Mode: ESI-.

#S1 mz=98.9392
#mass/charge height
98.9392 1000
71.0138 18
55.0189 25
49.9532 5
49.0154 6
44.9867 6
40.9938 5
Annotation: Unknown. Retention 307 s. CE 30.

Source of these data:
Sample origin: Lacticaseibacillus casei
MS platform: Thermo Orbitrap Exploris 120
Preparation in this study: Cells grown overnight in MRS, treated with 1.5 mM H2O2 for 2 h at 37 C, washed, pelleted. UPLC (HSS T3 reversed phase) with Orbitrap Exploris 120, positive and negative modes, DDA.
Run details: material: bacterial cells; medium: MRS; method: negative ion mode, reversed phase; time: 2 hours; dose: 1.5 mM; treatment: hydrogen peroxide oxidative stress; genotype: wild type
Title: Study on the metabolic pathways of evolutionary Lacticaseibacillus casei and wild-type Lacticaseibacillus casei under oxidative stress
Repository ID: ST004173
